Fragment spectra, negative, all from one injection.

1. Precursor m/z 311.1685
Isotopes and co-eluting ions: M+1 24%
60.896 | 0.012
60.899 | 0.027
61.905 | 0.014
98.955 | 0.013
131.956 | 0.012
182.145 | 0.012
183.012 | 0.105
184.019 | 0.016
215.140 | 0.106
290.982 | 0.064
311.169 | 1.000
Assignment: Ion formula C17H27O3S-; adduct and structure open. This scan alone may not settle the call. Observed at 2.6 min.

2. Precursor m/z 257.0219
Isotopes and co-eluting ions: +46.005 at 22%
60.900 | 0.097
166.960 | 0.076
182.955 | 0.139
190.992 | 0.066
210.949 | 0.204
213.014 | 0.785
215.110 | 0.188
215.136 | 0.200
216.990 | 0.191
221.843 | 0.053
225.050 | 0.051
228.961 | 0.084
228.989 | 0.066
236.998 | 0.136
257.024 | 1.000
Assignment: Reads as nickel adduct ion (NiC6H16N2O3Cl-). Observed at 2.1 min.

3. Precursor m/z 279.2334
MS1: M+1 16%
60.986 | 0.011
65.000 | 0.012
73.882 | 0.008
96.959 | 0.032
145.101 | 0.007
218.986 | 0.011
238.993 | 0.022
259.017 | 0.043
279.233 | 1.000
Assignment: Best ion formula, uncertain: C18H31O2-. Possibly formed in the source. Observed at 2.5 min.

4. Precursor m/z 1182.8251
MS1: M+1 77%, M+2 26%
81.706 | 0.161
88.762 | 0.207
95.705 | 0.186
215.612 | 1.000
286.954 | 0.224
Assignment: Best ion formula, uncertain: C62H108N11O11-. This ion alone may not settle the call. Much of the strong signal is not assigned to this ion. Observed at 1.9 min.

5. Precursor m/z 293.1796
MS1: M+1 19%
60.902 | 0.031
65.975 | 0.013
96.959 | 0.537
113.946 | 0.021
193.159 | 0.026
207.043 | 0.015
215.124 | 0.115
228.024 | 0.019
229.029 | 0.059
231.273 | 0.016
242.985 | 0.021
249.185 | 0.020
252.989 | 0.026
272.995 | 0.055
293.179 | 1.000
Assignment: Ion C14H29O4S-, likely [M-H]- of C14H30O4S; structure open. Observed at 2.5 min.

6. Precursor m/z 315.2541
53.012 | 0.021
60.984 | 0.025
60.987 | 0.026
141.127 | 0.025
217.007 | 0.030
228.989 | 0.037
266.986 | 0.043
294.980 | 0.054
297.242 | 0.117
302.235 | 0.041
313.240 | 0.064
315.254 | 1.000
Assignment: Best ion formula, uncertain: C18H35O4-. Observed at 1.9 min.

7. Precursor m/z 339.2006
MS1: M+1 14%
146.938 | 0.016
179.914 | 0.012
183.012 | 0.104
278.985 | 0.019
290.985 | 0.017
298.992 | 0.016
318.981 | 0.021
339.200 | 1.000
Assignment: Ion C19H31O3S-, likely [M-H]- of C19H32O3S; structure open. Observed at 2.0 min.

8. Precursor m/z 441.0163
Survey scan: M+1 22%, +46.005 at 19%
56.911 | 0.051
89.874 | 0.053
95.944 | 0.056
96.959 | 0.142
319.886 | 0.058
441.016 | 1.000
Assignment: Likely inorganic or metal-containing ion. Observed at 1.9 min.

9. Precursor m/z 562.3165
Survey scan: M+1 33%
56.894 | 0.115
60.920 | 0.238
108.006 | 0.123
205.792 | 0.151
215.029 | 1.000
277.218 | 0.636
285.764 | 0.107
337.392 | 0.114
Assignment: Best ion formula, uncertain: C27H49NO9P-. Observed at 2.1 min.

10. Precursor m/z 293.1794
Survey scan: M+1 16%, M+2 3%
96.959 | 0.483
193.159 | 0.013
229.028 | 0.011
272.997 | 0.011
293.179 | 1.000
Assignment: Ion C14H29O4S-, likely [M-H]- of C14H30O4S; structure open. Observed at 1.9 min.

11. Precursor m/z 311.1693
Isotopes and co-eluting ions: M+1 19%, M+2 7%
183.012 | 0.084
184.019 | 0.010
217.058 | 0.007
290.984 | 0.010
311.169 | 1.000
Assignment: Ion formula C17H27O3S-; adduct and structure open. This scan alone may not settle the call. Observed at 2.0 min.

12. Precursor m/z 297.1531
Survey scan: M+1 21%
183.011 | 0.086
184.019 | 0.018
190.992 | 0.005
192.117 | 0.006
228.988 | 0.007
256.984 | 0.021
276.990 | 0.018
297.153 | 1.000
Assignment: Best ion formula, uncertain: C16H25O3S-. This scan alone may not settle the call. Observed at 1.8 min.

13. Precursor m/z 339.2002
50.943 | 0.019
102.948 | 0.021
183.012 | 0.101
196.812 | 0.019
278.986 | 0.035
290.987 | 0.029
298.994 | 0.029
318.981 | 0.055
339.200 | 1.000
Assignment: Ion C19H31O3S-, likely [M-H]- of C19H32O3S; structure open. Observed at 1.7 min.

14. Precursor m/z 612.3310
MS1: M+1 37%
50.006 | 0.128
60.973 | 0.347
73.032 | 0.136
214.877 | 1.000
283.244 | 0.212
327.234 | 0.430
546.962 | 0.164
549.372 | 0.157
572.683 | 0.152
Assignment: Best ion formula, uncertain: C31H51NO9P-. Much of the strong signal is not assigned to this ion. Observed at 2.4 min.

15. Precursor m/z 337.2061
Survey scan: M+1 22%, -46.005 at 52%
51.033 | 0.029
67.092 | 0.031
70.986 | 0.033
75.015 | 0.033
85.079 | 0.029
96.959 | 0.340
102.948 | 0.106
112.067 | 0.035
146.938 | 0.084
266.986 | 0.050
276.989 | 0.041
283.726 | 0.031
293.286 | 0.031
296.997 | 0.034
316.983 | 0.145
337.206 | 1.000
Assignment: Ion formula C16H33O5S-; adduct and structure open. Observed at 2.0 min.

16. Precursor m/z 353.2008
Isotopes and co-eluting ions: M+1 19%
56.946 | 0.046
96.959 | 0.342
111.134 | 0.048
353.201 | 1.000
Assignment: Ion formula C16H33O6S-; adduct and structure open. This ion alone may not settle the call. Observed at 2.4 min.

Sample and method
Organism: Mus musculus
Acquired on: Thermo Q Exactive HF-X Orbitrap
Strain: C57BL/6J
Method: reversed phase C18 lipidomics, positive/negative switching
Extract: water/methanol/MTBE liquid-liquid partition
Material: liver
Genotype: wild type
This injection: chromatography: Reversed phase; Acquity BEH C18 (100 x 2.1mm, 1.7um)
Title: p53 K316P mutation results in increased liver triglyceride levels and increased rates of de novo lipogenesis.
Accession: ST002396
